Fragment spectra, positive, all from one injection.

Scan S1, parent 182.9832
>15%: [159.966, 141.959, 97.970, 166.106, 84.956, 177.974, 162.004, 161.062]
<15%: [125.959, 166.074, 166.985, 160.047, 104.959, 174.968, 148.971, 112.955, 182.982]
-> Likely inorganic or metal-containing ion. A better scan would help confirm this. Confidence 0.61. Retention 2.1 min.

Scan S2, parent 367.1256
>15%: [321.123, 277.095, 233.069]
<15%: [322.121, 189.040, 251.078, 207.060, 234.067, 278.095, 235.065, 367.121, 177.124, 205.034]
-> Ranked ion formulas (unconfirmed): C18H18F3N2O3+, score 0.11. Losses from the precursor: CH2O2 to 321.123. Retention 2.1 min.

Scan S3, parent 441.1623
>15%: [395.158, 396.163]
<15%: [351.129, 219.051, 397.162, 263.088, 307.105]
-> Ranked ion formulas (unconfirmed): C18H25N4O9+, score 0.08. Losses from the precursor: CH2O2 to 395.158. Retention 2.2 min.

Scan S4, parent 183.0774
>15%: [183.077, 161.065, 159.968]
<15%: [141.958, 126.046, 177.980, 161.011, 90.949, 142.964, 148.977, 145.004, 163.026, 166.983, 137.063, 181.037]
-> Likely inorganic or metal-containing ion. A better scan would help confirm this. Confidence 0.76. Retention 2.3 min.

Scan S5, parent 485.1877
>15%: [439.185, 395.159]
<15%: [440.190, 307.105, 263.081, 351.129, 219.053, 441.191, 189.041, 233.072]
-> Ranked ion formulas (unconfirmed): C25H29N2O8+, score 0.10. Losses from the precursor: CH2O2 to 439.185. Retention 2.4 min.

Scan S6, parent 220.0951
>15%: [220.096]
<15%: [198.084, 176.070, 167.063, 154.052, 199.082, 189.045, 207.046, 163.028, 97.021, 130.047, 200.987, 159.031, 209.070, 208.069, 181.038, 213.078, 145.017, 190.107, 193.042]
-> Best ion formula, uncertain: C12H14NO3+. A better scan would help confirm this. Retention 2.4 min.

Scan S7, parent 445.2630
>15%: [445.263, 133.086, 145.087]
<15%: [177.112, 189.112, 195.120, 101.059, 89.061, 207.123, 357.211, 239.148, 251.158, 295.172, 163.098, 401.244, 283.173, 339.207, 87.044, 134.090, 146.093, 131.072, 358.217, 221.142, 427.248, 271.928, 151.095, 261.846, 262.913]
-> [M+H]+ of C19H40O11; a weak lead is OCCOCCOCCOCCOCCOCCOCCOCCOCCOCO or something close to it. Confidence 0.50. Retention 2.5 min.
Assigned peaks: 87.044: C4H7O2+; 89.061: C4H9O2+; 101.059: C5H9O2+; 133.086: C6H13O3+; 145.087: C7H13O3+; 151.095: C6H15O4+; 163.098: C7H15O4+; 177.112: C8H17O4+; 189.112: C9H17O4+; 207.123: C9H19O5+; 239.148: C10H23O6+; 283.173: C12H27O7+; 357.211: C15H33O9+ loss of C4H8O2; 445.263: C19H41O11+ precursor

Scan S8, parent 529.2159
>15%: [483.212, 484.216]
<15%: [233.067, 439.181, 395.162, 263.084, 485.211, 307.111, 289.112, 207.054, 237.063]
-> Ranked ion formulas (unconfirmed): C31H33N2O4S+, score 0.20. Losses from the precursor: CH2O2 to 483.212. Retention 2.5 min.

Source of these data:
Sample origin: Homo sapiens
Acquired on: maXis
Preparation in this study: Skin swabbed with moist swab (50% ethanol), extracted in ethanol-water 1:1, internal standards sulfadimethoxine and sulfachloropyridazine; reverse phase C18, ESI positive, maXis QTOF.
Run details: material: facial skin swab; clinical group: healthy; extract: ethanol-water 1:1; method: C18 reverse phase, ESI positive, maXis
Title: Shiseido skin samples
Tags: skin, beauty products
